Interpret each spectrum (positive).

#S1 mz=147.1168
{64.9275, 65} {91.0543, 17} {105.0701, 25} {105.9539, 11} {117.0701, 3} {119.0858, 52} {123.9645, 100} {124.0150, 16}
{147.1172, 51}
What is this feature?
Ion formula probably C11H15+. Some main peaks are unassigned, so the spectrum may be mixed. Observed at 1077 s.

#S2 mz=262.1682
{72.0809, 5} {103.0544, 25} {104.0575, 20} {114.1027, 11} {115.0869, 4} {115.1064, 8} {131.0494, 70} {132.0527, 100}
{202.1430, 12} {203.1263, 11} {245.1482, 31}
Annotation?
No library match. No formula scored well. Small ions: 114.1027 C5H12N3+. Observed at 710 s.

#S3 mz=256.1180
{153.0185, 63}[C7H5O4+] {197.0447, 100}[C9H9O5+ (loss of C3H9N)] {256.1181, 50}[precursor]
Which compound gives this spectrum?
Ion formula probably C12H18NO5+. Observed at 209 s.

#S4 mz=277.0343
{84.9599, 17} {102.9703, 2} {103.0546, 2} {175.0383, 2}[C10H7O3+] {185.0234, 5} {187.0386, 6}[C11H7O3+ (loss of C2H2O4)] {203.0336, 3}[C11H7O4+ (loss of C2H2O3)] {212.9463, 11}
{213.0188, 6} {230.9573, 10} {231.0288, 22}[C12H7O5+ (loss of CH2O2)] {241.0138, 3} {259.0235, 13}[C13H7O6+ (loss of H2O)] {277.0346, 100}[precursor]
What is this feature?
Ion C13H9O7+, likely [M+H]+ of C13H8O7; structure open. Observed at 383 s.
Structure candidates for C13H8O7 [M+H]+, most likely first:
urolithin M5, O=c1oc2c(O)c(O)ccc2c2c(O)c(O)c(O)cc12 (0.13)
1,2,3,4,7-pentahydroxybenzo[c]chromen-6-one, O=c1oc2c(O)c(O)c(O)c(O)c2c2cccc(O)c12 (0.04)
1,2,3,4,5-pentahydroxyxanthen-9-one, O=c1c2cccc(O)c2oc2c(O)c(O)c(O)c(O)c12 (0.03)
not listed (0.80)

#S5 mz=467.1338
{89.0387, 12}[C7H5+] {95.0494, 8}[C6H7O+] {103.0544, 58}[C8H7+] {117.0334, 17}[C8H5O+] {131.0494, 67}[C9H7O+] {135.0443, 32}[C8H7O2+] {145.0288, 19}[C9H5O2+] {163.0392, 100}[C9H7O3+]
{287.0928, 16}[C16H15O5+] {319.0819, 32}[C16H15O7+] {467.1344, 97}[precursor]
Identity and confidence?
Tentatively O=C(C=Cc1ccccc1)OC1CC(O)(C(=O)O)CC(OC(=O)C=Cc2ccc(O)c(O)c2)C1O or a related isomer (C25H24O10, [M+H-H2O]+). Observed at 963 s.
Structure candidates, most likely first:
O=C(C=Cc1ccccc1)OC1CC(O)(C(=O)O)CC(OC(=O)C=Cc2ccc(O)c(O)c2)C1O as [M+H-H2O]+ (0.36)
O=C(C=Cc1ccccc1)OC1CC(O)(C(=O)O)CC(O)C1OC(=O)C=Cc1ccc(O)c(O)c1 as [M+H-H2O]+ (in silico) (0.06)
O=C(C=Cc1ccc(O)c(O)c1)OC1C=C(C(=O)O)CC(OC(=O)C=Cc2ccccc2)C1O as [M+H]+ (in silico) (0.04)
O=C(C=Cc1ccccc1)OC1CC(C(=O)O)=CC(O)C1OC(=O)C=Cc1ccc(O)c(O)c1 as [M+H]+ (in silico) (0.03)
not listed (0.51)

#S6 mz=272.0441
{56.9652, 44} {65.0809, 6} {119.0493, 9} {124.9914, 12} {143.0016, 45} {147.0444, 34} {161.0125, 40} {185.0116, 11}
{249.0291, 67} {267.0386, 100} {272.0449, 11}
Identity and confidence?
Reads as calcium adduct ion (CaC9H14NO6+). Observed at 387 s.

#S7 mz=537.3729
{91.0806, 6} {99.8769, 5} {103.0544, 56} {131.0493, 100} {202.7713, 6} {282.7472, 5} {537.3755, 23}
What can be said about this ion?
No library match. Formula candidates: C38H49O2+, score 0.75. Under C38H49O2+: fragments: 131.0493 C9H7O+, 103.0544 C8H7+. Observed at 1010 s.

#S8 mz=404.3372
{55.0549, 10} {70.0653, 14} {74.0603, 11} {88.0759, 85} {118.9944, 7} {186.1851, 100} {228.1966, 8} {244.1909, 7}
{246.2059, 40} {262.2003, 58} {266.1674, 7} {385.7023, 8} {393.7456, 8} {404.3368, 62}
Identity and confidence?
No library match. No formula scored well. Small ions: 88.0759 C4H10NO+, 74.0603 C3H8NO+, 70.0653 C4H8N+. Observed at 1017 s.

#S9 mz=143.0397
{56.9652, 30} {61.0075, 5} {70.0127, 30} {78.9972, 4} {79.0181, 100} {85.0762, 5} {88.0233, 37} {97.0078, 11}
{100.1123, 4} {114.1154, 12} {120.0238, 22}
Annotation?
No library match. No formula scored well. Observed at 812 s.

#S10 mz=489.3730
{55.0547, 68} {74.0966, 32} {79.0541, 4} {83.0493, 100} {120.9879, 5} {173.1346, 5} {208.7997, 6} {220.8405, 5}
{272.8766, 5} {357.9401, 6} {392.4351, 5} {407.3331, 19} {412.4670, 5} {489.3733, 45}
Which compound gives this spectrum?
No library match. No formula scored well. Small ions: 83.0493 C5H7O+, 74.0966 C4H12N+, 55.0547 C4H7+. Observed at 1048 s.

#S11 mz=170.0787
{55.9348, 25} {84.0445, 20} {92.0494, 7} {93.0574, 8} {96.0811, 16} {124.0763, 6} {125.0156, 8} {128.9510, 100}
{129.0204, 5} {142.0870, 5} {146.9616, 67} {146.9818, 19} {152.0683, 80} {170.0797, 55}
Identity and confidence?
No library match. No formula scored well. Precursor loses H2O to 152.0683. Observed at 250 s.

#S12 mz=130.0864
{57.0339, 13}[C3H5O+ (loss of C3H7NO)] {68.9523, 3} {77.9989, 3} {84.0447, 10}[C4H6NO+ (loss of C2H6O)] {84.0810, 4}[C5H10N+ (loss of CH2O2)] {85.0286, 100}[C4H5O2+ (loss of C2H7N)] {87.0042, 18} {88.9527, 10}
{97.0078, 13} {102.0221, 5} {107.0010, 6} {112.0760, 10}[C6H10NO+ (loss of H2O)] {113.9639, 3} {130.0865, 44}[precursor]
What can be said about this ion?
Ion C6H12NO2+, likely [M+H]+ of C6H11NO2; structure open. Observed at 256 s.
Structure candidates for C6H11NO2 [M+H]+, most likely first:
N-ethyl-4-hydroxybut-2-enamide, CCNC(=O)C=CCO (0.15)
not listed (0.85)

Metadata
Organism or sample type: Camellia sinensis
MS platform: Thermo Q-Exactive Focus
Study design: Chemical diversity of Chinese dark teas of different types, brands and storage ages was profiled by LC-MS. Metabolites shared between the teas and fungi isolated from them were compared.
Sample metadata: treatment: Keemum an tea; material: dark tea leaves; factory: Anhui Huangshan Juhuite Tea Co. Ltd; time: 1 years storage
Title: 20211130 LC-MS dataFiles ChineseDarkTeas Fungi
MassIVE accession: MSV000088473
